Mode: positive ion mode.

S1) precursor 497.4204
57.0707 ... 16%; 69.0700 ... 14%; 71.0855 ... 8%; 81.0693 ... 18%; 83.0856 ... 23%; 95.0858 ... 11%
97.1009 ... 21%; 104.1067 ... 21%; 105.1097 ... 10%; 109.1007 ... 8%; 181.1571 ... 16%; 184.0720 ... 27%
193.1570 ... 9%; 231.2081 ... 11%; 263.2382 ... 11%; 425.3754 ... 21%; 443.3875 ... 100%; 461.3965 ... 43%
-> Mass differences fit 3 H2O to 443.3875. Fragments with one fitting formula: 109.1007 C8H13+, 104.1067 C5H14NO+, 97.1009 C7H13+, 95.0858 C7H11+, 83.0856 C6H11+, 81.0693 C6H9+, 71.0855 C5H11+, 69.0700 C5H9+. Often a marker: 104.1067 (choline); isomers are possible.

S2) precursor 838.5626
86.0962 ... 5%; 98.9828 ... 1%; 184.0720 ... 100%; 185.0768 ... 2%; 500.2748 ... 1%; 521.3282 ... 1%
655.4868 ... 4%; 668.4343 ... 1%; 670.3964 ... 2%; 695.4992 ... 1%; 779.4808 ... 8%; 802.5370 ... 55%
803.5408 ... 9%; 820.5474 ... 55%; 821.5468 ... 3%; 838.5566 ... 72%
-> C46H81NO10P+; most likely C46H80NO10P as [M+H]+. No structure assigned. Class: Glycerophospholipids.
Assigned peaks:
  838.5566 C46H81NO10P+ (precursor)
  820.5474 C46H79NO9P+ loss of H2O
  802.5370 C46H77NO8P+ loss of 2 H2O
  779.4808 C43H72O10P+ loss of C3H9N
  184.0720 C5H15NO4P+
  86.0962 C5H12N+

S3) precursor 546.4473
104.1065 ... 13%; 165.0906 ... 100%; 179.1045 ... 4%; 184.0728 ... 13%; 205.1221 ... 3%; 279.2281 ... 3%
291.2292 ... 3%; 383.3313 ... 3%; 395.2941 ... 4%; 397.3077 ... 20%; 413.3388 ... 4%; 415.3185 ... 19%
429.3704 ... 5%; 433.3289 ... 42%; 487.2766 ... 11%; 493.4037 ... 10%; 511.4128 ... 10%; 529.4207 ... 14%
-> Mass differences fit NH3 to 529.4207. Fragments with one fitting formula: 104.1065 C5H14NO+.

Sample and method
Source: Homo sapiens
Instrument: 6545 Q-TOF LC/MS
Dataset: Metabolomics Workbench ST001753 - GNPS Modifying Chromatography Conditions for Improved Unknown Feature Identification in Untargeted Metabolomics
Tags: GNPS
